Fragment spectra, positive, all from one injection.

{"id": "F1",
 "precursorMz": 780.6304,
 "peakList": [[389.3049, 100, "C25H41O3+"], [392.2921, 49], [639.5698, 39], [391.3198, 9], [512.3126, 8], [417.3352, 7], [762.5778, 5], [307.2988, 4], [294.3152, 4], [390.2772, 4]]}
Interpretation: Likely the lipid HexCer 38:0;O2 (C44H87NO8, [M+Na]+). Another ion of the same compound would help confirm this. Retention time: 456 s.

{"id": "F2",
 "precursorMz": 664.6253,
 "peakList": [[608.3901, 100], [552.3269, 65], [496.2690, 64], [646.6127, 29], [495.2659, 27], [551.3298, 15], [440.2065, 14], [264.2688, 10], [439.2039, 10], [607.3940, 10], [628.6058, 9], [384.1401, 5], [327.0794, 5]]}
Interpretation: Ion formula probably C42H82NO4+. Retention time: 467 s.

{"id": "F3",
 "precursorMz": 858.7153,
 "peakList": [[858.7088, 100, "C48H96N3O9+ (precursor)"], [673.6103, 12, "C39H81N2O6+"], [782.6549, 8, "C45H88N3O7+"], [800.6536, 8, "C46H90NO9+"], [620.6055, 3, "C39H78N3O2+"], [184.0734, 3, "C9H12O4+•"], [782.6859, 2, "C47H92NO7+"], [620.5661, 2], [855.9329, 2], [602.5859, 2], [59.0627, 2], [800.5991, 1], [602.6284, 1], [800.7641, 1], [646.6049, 1, "C37H80N3O5+"], [800.6999, 1, "C47H94NO8+"]]}
Interpretation: Ion formula probably C48H96N3O9+. Another ion of the same compound would help confirm this. Retention time: 468 s.

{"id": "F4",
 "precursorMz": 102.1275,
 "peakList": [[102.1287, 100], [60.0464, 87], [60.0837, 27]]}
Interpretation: Ion formula probably C6H16N+. Retention time: 482 s.

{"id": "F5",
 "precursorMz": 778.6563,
 "peakList": [[778.6495, 100, "C47H88NO7+ (precursor)"], [262.2543, 19, "C18H32N+"], [387.2862, 13, "C25H39O3+"], [735.5103, 8], [743.6083, 6], [389.3022, 6, "C25H41O3+"], [735.5561, 5], [600.6008, 4], [479.3678, 4], [743.6440, 3, "C47H85NO5+•"], [743.6825, 3], [637.6003, 3], [616.5952, 3, "C45H76+•"], [392.2855, 2], [598.5859, 2], [392.3065, 1]]}
Interpretation: Likely the lipid HexCer 41:2;O2 (C47H89NO8, [M+H-H2O]+). A better scan would help confirm this. Retention time: 469 s.

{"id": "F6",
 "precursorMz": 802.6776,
 "peakList": [[640.6219, 100, "C40H82NO4+"], [622.6115, 58, "C40H80NO3+"], [802.6737, 48, "C46H92NO9+ (precursor)"], [604.6013, 5, "C40H78NO2+"], [784.6568, 4]]}
Interpretation: Likely the lipid HexCer 40:0;O3 (C46H91NO9, [M+H]+). Retention time: 472 s.

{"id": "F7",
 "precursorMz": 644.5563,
 "peakList": [[644.5626, 100, "C41H74NO4+ (precursor)"], [627.5370, 74, "C41H71O4+"], [385.2746, 25], [361.2708, 24, "C23H37O3+"], [609.5179, 22], [311.2346, 21, "C22H31O+"], [293.2279, 16, "C22H29+"], [387.2875, 12, "C25H39O3+"], [171.1132, 5], [329.2403, 4], [161.1314, 4, "C12H17+"], [223.1475, 3, "C17H19+"], [609.5355, 3], [131.0857, 3], [135.1159, 3], [135.0809, 3], [175.1498, 3], [203.1459, 3], [578.6017, 2], [117.0681, 2], [609.5568, 2], [251.1818, 2]]}
Interpretation: Ion formula probably C41H74NO4+. Retention time: 478 s.

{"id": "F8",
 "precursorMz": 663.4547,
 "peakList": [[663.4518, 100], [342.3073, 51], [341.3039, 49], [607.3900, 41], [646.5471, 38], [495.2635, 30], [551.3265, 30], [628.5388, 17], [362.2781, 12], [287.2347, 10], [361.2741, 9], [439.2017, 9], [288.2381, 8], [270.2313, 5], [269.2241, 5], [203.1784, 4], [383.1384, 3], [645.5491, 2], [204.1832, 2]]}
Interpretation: Ion formula probably C42H64O4P+. Retention time: 480 s.

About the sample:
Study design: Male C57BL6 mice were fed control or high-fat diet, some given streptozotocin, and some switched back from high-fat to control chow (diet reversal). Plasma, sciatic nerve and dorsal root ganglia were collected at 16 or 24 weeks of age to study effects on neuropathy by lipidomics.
Run type: pooled QC
Study: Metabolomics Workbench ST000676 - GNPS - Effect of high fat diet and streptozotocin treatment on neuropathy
